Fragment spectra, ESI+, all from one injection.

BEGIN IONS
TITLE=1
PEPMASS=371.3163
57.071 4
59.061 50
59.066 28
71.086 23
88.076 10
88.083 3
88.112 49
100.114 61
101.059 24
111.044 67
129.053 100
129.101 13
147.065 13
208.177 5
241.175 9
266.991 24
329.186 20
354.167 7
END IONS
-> Low-mass fragments fit 88.112 C5H14N+, 88.076 C4H10NO+, 71.086 C5H11+, 59.061 C2H7N2+. Retention 3.4 min.

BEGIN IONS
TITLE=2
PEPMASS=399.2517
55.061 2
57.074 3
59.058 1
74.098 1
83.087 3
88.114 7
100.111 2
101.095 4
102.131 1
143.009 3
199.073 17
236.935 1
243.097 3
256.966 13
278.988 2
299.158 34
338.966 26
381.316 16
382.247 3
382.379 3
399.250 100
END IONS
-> Composition C18H40O7P+; not identified further. A better scan would help confirm this. Retention 3.4 min.

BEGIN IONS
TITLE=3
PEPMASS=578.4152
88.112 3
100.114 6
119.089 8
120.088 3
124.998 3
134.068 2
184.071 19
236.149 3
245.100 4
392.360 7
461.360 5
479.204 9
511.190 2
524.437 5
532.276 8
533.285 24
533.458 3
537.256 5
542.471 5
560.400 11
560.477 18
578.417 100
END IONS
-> Best ion formula, uncertain: C30H61NO7P+. A better scan would help confirm this. Retention 3.4 min.

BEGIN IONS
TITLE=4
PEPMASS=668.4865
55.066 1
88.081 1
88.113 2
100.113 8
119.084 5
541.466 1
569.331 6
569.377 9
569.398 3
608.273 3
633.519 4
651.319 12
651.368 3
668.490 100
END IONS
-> Low-mass fragments fit 100.113 C6H14N+, 88.113 C5H14N+. Retention 3.5 min.

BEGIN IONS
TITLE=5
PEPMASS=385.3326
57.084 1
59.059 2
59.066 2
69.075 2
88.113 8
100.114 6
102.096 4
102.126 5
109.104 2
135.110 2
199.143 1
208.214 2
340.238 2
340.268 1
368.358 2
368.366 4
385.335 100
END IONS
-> Best ion formula, uncertain: C23H45O4+. Another ion of the same compound would help confirm this. Retention 3.4 min.

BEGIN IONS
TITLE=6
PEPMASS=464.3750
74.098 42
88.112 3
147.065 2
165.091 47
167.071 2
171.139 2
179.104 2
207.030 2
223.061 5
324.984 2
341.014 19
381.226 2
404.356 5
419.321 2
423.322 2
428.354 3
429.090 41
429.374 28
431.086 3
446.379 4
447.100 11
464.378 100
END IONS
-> Best ion formula, uncertain: C28H50NO4+. A better scan would help confirm this. Retention 3.5 min.

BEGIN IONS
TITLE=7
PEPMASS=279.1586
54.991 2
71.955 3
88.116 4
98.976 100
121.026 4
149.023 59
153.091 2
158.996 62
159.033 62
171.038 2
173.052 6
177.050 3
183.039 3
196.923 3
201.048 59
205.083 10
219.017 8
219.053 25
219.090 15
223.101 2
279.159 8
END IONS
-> Best ion formula, uncertain: C16H23O4+. Possibly formed in the source. Much of the strong signal is not assigned to this ion. Retention 3.3 min.

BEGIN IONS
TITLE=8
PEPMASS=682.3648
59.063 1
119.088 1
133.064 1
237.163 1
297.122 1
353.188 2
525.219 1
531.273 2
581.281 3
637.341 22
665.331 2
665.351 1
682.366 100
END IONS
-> Neutral losses: CH3NO to 637.341. Ranked ion formulas (unconfirmed): C35H56NO10S+ 0.20. Retention 3.4 min.

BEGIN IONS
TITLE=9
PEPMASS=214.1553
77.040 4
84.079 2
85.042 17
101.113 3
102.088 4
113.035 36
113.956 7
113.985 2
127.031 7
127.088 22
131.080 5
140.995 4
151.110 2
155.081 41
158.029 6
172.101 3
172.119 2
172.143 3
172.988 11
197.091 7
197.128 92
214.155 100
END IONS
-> C10H20N3O2+; most likely C10H19N3O2 as [M+H]+. No structure assigned. A better scan would help confirm this. (p = 0.76). Retention 3.5 min.
Peak formulas, by exact mass: 77.040 C6H5+; 113.035 C4H5N2O2+; 155.081 C7H11N2O2+ (C3H9N lost); 197.128 C10H17N2O2+ (NH3 lost); 214.155 precursor

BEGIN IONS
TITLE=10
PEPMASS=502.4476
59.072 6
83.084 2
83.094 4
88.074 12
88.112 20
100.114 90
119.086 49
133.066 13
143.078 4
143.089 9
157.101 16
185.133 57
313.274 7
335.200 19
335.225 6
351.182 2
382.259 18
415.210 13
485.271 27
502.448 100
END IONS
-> Low-mass fragments fit 119.086 C9H11+, 88.112 C5H14N+. Retention 3.4 min.

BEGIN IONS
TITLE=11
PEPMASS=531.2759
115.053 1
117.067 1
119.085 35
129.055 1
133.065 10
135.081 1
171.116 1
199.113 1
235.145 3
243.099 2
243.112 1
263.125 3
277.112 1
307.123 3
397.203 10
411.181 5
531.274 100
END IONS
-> Best ion formula, uncertain: C33H39O6+. Another ion of the same compound would help confirm this. (p = 0.79). Retention 3.5 min.
Peak formulas, by exact mass: 119.085 C9H11+; 133.065 C9H9O+; 397.203 C24H29O5+; 411.181 C24H27O6+; 531.274 precursor

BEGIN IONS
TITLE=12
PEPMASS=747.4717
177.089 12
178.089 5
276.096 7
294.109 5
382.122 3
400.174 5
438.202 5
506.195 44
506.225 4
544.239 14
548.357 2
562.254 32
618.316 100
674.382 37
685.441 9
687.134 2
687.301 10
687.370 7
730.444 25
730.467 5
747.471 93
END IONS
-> Neutral losses: NH3 to 730.444. Ranked ion formulas (unconfirmed): C43H63N4O7+ 0.23. Retention 3.5 min.

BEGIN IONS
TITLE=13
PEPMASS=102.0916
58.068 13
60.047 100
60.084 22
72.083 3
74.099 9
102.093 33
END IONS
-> Best ion formula, uncertain: C5H12NO+. Retention 3.5 min.

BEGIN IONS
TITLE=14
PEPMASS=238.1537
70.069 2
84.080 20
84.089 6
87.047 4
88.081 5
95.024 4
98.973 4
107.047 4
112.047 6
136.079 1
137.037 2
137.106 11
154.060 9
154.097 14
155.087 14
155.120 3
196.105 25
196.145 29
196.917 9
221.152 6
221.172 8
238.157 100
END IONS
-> Best ion formula, uncertain: C12H20N3O2+. A better scan would help confirm this. Retention 3.3 min.

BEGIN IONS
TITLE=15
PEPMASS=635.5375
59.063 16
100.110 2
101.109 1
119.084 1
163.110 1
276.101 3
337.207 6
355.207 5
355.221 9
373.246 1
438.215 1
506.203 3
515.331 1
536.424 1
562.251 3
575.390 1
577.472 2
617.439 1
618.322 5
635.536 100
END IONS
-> Best ion formula, uncertain: C38H71N2O5+. Another ion of the same compound would help confirm this. Retention 3.4 min.

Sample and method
Sample: method: reversed-phase LC-MS, positive mode, QTOF; run type: pooled QC
Dataset: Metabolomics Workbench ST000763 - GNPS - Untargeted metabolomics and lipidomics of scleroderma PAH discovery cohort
